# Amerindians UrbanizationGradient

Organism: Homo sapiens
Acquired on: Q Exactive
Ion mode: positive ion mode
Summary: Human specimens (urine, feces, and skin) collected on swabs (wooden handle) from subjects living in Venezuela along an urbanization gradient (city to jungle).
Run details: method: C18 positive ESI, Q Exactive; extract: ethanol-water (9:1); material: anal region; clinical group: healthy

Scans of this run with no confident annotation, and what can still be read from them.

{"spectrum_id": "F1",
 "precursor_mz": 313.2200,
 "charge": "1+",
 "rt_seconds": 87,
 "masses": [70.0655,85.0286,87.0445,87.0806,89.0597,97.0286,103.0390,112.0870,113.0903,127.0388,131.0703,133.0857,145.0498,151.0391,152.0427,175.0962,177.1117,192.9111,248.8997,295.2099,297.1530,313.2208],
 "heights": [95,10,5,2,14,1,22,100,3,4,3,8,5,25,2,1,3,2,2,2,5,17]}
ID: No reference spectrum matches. No confident formula. Small ions: 112.0870 C5H10N3+, 103.0390 C4H7O3+, 89.0597 C4H9O2+, 87.0445 C4H7O2+, 85.0286 C4H5O2+, 70.0655 C4H8N+. Commonly read as 70.0655 (proline immonium), though other structures fit.

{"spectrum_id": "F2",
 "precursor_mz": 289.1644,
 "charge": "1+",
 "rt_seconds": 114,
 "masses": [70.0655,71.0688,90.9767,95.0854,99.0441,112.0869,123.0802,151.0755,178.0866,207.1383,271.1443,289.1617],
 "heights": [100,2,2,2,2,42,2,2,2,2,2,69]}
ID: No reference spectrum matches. Formula candidates: C15H21N4O2+ (score 0.18, explains 85%). Small ions: 112.0869 C5H10N3+, 70.0655 C4H8N+. Commonly read as 70.0655 (proline immonium), though other structures fit.

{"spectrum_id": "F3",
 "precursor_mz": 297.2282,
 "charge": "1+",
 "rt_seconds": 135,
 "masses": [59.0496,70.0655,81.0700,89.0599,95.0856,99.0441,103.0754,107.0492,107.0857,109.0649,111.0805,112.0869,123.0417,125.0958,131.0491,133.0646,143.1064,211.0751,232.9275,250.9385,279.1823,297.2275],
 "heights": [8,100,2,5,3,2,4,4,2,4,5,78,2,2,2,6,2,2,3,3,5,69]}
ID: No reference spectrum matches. Formula candidates: C15H29N4O2+ (score 0.30, explains 86%). Small ions: 112.0869 C5H10N3+, 70.0655 C4H8N+, 59.0496 C3H7O+. Commonly read as 70.0655 (proline immonium), though other structures fit.

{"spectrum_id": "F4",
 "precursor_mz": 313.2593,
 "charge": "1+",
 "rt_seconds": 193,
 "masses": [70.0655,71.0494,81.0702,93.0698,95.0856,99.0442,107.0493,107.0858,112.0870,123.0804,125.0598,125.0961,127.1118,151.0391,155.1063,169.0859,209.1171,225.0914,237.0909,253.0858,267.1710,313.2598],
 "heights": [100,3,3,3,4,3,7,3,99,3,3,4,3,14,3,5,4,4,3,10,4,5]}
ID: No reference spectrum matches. Formula candidates: C16H33N4O2+ (score 0.13, explains 73%). Small ions: 112.0870 C5H10N3+, 107.0493 C7H7O+, 70.0655 C4H8N+. Commonly read as 70.0655 (proline immonium), though other structures fit.

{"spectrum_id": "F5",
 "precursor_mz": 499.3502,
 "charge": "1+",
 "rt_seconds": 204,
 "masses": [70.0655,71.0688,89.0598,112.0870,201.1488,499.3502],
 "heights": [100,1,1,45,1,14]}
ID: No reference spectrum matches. No confident formula. Small ions: 112.0870 C5H10N3+, 70.0655 C4H8N+. Commonly read as 70.0655 (proline immonium), though other structures fit.

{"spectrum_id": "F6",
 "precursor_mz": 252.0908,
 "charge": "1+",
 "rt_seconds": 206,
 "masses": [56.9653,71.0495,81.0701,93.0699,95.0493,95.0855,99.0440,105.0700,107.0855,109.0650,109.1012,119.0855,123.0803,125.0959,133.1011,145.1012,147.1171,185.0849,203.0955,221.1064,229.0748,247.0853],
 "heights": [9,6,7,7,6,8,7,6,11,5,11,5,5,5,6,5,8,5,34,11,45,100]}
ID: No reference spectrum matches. No confident formula. Small ions: 147.1171 C11H15+, 119.0855 C9H11+, 109.1012 C8H13+, 109.0650 C7H9O+, 107.0855 C8H11+, 105.0700 C8H9+, 99.0440 C5H7O2+, 95.0855 C7H11+, 95.0493 C6H7O+, 93.0699 C7H9+, 81.0701 C6H9+, 71.0495 C4H7O+.

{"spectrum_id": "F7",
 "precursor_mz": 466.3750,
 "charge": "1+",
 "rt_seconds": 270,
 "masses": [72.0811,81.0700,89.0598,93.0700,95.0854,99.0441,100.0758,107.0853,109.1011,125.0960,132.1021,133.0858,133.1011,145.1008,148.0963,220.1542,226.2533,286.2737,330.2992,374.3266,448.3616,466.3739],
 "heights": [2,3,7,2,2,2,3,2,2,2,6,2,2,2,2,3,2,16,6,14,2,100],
 "annotation": ["C4H10N+","C6H9+","","C7H9+","C7H11+","C5H7O2+","C5H10NO+","C8H11+","C8H13+","","C6H14NO2+","","","C11H13+","C6H14NO3+","C10H22NO4+","C15H32N+","C17H36NO2+","C19H40NO3+","C21H44NO4+ (C3H8O3 lost)","C24H50NO6+ (H2O lost)","C24H52NO7+ precursor"]}
ID: Likely formula C24H52NO7 ([M]+, ion C24H52NO7+). Confidence 0.81.

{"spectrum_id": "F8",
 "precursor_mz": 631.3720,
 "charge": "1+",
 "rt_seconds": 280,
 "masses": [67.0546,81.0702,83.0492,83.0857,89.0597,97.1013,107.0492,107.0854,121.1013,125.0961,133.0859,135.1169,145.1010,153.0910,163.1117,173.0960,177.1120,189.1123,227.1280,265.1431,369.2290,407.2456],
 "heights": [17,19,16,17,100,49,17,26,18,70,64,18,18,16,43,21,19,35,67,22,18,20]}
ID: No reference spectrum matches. No confident formula. Small ions: 163.1117 C11H15O+, 145.1010 C11H13+, 135.1169 C10H15+, 107.0854 C8H11+, 107.0492 C7H7O+, 97.1013 C7H13+, 89.0597 C4H9O2+, 83.0857 C6H11+, 83.0492 C5H7O+, 81.0702 C6H9+, 67.0546 C5H7+. Commonly read as 89.0597 (polyethylene glycol unit), though other structures fit.

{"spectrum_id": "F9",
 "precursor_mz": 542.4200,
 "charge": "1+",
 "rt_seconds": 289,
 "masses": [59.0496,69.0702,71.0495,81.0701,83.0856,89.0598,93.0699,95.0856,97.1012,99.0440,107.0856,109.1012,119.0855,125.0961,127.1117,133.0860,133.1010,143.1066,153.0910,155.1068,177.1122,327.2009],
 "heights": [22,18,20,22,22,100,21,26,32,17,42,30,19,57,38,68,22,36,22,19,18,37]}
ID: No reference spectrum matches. No confident formula. Small ions: 155.1068 C9H15O2+, 143.1066 C8H15O2+, 127.1117 C8H15O+, 119.0855 C9H11+, 109.1012 C8H13+, 107.0856 C8H11+, 99.0440 C5H7O2+, 97.1012 C7H13+, 95.0856 C7H11+, 93.0699 C7H9+, 89.0598 C4H9O2+, 83.0856 C6H11+, 81.0701 C6H9+, 71.0495 C4H7O+, 69.0702 C5H9+, 59.0496 C3H7O+. Commonly read as 89.0598 (polyethylene glycol unit), though other structures fit.

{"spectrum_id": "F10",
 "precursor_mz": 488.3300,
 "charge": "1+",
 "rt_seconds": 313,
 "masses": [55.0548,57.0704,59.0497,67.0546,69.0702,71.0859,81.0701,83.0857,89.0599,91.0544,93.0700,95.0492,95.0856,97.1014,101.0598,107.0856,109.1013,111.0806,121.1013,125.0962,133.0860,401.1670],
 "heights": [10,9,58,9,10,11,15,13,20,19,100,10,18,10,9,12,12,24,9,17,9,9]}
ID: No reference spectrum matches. Formula candidates: C28H46N3O2S+ (score 0.29, explains 96%). Small ions: 111.0806 C7H11O+, 109.1013 C8H13+, 107.0856 C8H11+, 101.0598 C5H9O2+, 97.1014 C7H13+, 95.0856 C7H11+, 95.0492 C6H7O+, 93.0700 C7H9+, 91.0544 C7H7+, 89.0599 C4H9O2+, 83.0857 C6H11+, 81.0701 C6H9+, 71.0859 C5H11+, 69.0702 C5H9+, 67.0546 C5H7+, 59.0497 C3H7O+, 57.0704 C4H9+, 55.0548 C4H7+. Commonly read as 91.0544 (benzyl or tropylium), 89.0599 (polyethylene glycol unit), though other structures fit.

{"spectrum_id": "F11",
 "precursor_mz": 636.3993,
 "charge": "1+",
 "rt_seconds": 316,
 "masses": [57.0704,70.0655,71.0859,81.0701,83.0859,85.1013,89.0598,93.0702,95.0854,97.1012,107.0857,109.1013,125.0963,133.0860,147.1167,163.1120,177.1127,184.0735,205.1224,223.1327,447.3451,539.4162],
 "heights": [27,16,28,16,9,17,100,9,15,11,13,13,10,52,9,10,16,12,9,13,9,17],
 "annotation": ["C4H9+","","C5H11+","C6H9+","C6H11+","C6H13+","C4H9O2+","C7H9+","C7H11+","C7H13+","C8H11+","C8H13+","","","C11H15+","C11H15O+","C8H17O4+","C9H12O4+•","C13H17O2+","C13H19O3+","","C28H59O9+ (H3NO3S lost)"]}
ID: Likely formula C28H58O12S ([M+NH4]+, ion C28H62NO12S+). Confidence 0.75.
Structure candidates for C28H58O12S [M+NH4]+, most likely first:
- CCCCCCCCCCCCOCCOCCOCCOCCOCCOCCOCCOCCOS(=O)(=O)O (50%)
- none of these (50%)

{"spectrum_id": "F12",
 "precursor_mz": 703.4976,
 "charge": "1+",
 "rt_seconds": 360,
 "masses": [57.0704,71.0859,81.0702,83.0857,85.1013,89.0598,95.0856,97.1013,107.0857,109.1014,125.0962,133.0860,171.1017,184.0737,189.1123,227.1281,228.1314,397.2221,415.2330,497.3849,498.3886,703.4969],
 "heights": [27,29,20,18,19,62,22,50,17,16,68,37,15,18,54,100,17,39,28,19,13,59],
 "annotation": ["C4H9+","C5H11+","C6H9+","C6H11+","C6H13+","C4H9O2+","C7H11+","C7H13+","C8H11+","C8H13+","","","C9H15O3+","C9H12O4+•","C9H17O4+","C12H19O4+","","","","","","C36H72NaO11+ precursor"]}
ID: Best ion formula, uncertain: C36H72NaO11+. Another ion of the same compound would help confirm this. Confidence 0.71.

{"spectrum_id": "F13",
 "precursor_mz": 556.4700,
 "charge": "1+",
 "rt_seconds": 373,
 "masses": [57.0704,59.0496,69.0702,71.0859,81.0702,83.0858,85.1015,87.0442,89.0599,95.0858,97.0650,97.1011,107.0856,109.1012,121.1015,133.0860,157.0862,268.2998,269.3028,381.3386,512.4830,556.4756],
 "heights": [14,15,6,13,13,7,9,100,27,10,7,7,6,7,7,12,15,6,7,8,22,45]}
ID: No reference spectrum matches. No confident formula. Small ions: 157.0862 C8H13O3+, 109.1012 C8H13+, 107.0856 C8H11+, 97.1011 C7H13+, 97.0650 C6H9O+, 95.0858 C7H11+, 89.0599 C4H9O2+, 87.0442 C4H7O2+, 85.1015 C6H13+, 83.0858 C6H11+, 81.0702 C6H9+, 71.0859 C5H11+, 69.0702 C5H9+, 59.0496 C3H7O+, 57.0704 C4H9+. Commonly read as 89.0599 (polyethylene glycol unit), though other structures fit.

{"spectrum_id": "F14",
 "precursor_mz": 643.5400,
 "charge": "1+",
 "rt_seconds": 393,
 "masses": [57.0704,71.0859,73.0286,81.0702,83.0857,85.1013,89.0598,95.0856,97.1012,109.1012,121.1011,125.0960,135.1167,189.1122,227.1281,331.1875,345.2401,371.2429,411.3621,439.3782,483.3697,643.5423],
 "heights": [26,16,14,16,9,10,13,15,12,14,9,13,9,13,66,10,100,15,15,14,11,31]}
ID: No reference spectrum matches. No confident formula. Small ions: 135.1167 C10H15+, 109.1012 C8H13+, 97.1012 C7H13+, 95.0856 C7H11+, 89.0598 C4H9O2+, 85.1013 C6H13+, 83.0857 C6H11+, 81.0702 C6H9+, 73.0286 C3H5O2+, 71.0859 C5H11+, 57.0704 C4H9+.

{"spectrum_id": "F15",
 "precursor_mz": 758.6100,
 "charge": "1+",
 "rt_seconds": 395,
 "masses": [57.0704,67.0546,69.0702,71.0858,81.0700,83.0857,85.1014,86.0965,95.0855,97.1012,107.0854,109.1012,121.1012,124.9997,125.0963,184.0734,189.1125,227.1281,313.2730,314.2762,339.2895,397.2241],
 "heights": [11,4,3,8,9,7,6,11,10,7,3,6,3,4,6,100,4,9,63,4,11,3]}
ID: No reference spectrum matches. Formula candidates: C50H80NO4+ (score 0.15, explains 94%). Small ions: 109.1012 C8H13+, 97.1012 C7H13+, 95.0855 C7H11+, 86.0965 C5H12N+, 85.1014 C6H13+, 83.0857 C6H11+, 81.0700 C6H9+, 71.0858 C5H11+, 57.0704 C4H9+.

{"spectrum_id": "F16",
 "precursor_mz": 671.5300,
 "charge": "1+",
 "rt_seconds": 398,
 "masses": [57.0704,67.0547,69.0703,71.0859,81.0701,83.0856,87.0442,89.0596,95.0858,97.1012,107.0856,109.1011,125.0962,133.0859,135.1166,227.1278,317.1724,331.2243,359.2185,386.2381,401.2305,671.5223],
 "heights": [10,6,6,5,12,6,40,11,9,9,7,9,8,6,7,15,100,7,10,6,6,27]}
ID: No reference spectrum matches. No confident formula. Small ions: 135.1166 C10H15+, 109.1011 C8H13+, 107.0856 C8H11+, 97.1012 C7H13+, 95.0858 C7H11+, 89.0596 C4H9O2+, 87.0442 C4H7O2+, 83.0856 C6H11+, 81.0701 C6H9+, 71.0859 C5H11+, 69.0703 C5H9+, 67.0547 C5H7+, 57.0704 C4H9+.

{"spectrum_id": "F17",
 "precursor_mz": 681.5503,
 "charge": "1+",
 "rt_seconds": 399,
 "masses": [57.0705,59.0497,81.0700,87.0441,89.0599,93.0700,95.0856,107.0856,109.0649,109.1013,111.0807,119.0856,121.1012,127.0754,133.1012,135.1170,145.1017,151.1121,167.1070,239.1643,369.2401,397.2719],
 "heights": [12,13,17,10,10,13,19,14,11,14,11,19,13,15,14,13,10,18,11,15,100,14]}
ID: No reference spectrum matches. No confident formula. Small ions: 151.1121 C10H15O+, 145.1017 C11H13+, 135.1170 C10H15+, 127.0754 C7H11O2+, 119.0856 C9H11+, 111.0807 C7H11O+, 109.1013 C8H13+, 109.0649 C7H9O+, 107.0856 C8H11+, 95.0856 C7H11+, 93.0700 C7H9+, 89.0599 C4H9O2+, 87.0441 C4H7O2+, 81.0700 C6H9+, 59.0497 C3H7O+, 57.0705 C4H9+.

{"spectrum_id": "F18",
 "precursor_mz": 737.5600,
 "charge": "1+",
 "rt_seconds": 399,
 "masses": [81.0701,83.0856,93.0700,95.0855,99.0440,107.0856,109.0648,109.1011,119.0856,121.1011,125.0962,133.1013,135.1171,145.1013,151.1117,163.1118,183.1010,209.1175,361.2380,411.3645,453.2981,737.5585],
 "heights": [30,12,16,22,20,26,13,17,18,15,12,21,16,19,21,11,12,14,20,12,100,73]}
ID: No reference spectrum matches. Formula candidates: C42H78N2O6P+ (score 0.10, explains 100%). Small ions: 163.1118 C11H15O+, 151.1117 C10H15O+, 145.1013 C11H13+, 135.1171 C10H15+, 119.0856 C9H11+, 109.1011 C8H13+, 109.0648 C7H9O+, 107.0856 C8H11+, 95.0855 C7H11+, 93.0700 C7H9+, 83.0856 C6H11+, 81.0701 C6H9+.

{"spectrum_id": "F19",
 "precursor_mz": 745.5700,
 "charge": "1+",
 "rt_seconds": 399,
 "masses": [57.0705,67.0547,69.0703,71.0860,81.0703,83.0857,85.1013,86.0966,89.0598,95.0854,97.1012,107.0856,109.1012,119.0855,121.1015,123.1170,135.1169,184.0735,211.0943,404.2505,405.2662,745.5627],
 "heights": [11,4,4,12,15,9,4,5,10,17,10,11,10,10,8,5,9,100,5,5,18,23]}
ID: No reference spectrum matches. No confident formula. Small ions: 135.1169 C10H15+, 119.0855 C9H11+, 109.1012 C8H13+, 107.0856 C8H11+, 97.1012 C7H13+, 95.0854 C7H11+, 89.0598 C4H9O2+, 86.0966 C5H12N+, 83.0857 C6H11+, 81.0703 C6H9+, 71.0860 C5H11+, 57.0705 C4H9+.

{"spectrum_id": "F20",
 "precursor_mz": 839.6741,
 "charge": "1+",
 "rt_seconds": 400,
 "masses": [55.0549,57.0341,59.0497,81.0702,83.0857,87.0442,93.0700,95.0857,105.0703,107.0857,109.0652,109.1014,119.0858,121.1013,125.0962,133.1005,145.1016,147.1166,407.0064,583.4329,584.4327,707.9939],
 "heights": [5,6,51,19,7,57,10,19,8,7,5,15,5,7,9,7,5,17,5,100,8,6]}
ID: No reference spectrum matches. No confident formula. Small ions: 147.1166 C11H15+, 145.1016 C11H13+, 119.0858 C9H11+, 109.1014 C8H13+, 109.0652 C7H9O+, 107.0857 C8H11+, 105.0703 C8H9+, 95.0857 C7H11+, 93.0700 C7H9+, 87.0442 C4H7O2+, 83.0857 C6H11+, 81.0702 C6H9+, 59.0497 C3H7O+, 57.0341 C3H5O+, 55.0549 C4H7+.

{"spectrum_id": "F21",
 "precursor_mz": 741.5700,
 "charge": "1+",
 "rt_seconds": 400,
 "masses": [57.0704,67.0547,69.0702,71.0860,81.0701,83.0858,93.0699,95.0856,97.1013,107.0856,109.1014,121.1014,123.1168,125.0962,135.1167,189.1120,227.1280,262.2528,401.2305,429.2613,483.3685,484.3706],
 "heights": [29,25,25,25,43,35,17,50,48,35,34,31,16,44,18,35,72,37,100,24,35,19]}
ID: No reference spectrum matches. No confident formula. Small ions: 135.1167 C10H15+, 123.1168 C9H15+, 109.1014 C8H13+, 107.0856 C8H11+, 97.1013 C7H13+, 95.0856 C7H11+, 93.0699 C7H9+, 83.0858 C6H11+, 81.0701 C6H9+, 71.0860 C5H11+, 69.0702 C5H9+, 67.0547 C5H7+, 57.0704 C4H9+.

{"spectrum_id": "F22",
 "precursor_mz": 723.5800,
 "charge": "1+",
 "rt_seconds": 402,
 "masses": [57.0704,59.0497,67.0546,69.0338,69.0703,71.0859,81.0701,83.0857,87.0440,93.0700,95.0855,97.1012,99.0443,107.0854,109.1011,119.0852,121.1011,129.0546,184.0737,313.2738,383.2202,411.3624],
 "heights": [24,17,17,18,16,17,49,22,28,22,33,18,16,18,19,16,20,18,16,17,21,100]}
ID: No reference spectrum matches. Formula candidates: C42H80N2O5P+ (score 0.19, explains 100%). Small ions: 129.0546 C6H9O3+, 119.0852 C9H11+, 109.1011 C8H13+, 107.0854 C8H11+, 99.0443 C5H7O2+, 97.1012 C7H13+, 95.0855 C7H11+, 93.0700 C7H9+, 87.0440 C4H7O2+, 83.0857 C6H11+, 81.0701 C6H9+, 71.0859 C5H11+, 69.0703 C5H9+, 69.0338 C4H5O+, 67.0546 C5H7+, 59.0497 C3H7O+, 57.0704 C4H9+.
